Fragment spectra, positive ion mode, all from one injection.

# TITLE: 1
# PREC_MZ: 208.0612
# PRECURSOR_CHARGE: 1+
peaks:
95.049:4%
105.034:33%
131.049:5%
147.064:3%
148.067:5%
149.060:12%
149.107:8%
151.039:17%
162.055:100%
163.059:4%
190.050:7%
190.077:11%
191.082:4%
Probably not a sample metabolite as such: calcium adduct ion, CaC5H13N4ONa+. (p = 0.54). tR 77 s.

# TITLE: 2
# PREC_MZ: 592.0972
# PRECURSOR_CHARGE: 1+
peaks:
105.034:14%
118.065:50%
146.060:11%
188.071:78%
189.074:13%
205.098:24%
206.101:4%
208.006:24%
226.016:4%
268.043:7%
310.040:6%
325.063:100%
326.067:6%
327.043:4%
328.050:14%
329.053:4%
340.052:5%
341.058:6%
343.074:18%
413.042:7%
Fragments with one fitting formula: 118.065 C8H8N+. Candidate ion formulas, none certain: C22H26NO16S+ (score 0.41, explains 94%). tR 77 s.

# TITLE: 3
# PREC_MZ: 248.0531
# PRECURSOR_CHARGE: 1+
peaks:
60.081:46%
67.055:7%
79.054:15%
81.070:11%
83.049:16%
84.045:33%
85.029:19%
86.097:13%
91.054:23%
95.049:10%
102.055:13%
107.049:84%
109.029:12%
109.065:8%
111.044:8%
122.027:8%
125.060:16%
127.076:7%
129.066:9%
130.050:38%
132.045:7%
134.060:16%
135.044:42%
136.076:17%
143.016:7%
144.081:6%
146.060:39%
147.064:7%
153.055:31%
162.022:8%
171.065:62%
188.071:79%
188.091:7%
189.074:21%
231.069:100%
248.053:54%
Fragments with one fitting formula: 130.050 C5H8NO3+, 129.066 C5H9N2O2+, 102.055 C4H8NO2+, 91.054 C7H7+, 85.029 C4H5O2+, 84.045 C4H6NO+, 81.070 C6H9+, 79.054 C6H7+, 67.055 C5H7+, 60.081 C3H10N+. Possible markers: 91.054 (benzyl or tropylium), 85.029 (the acylcarnitine marker), 84.045 (glutamate or glutamine fragment). tR 79 s.

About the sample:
Organism or sample type: Homo sapiens
MS platform: Q Exactive
Preparation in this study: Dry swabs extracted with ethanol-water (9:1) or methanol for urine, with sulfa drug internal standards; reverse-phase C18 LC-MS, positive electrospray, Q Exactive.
Run details: material: urine; clinical group: healthy; method: C18 positive ESI, Q Exactive; extract: methanol
Study: Amerindians UrbanizationGradient
MassIVE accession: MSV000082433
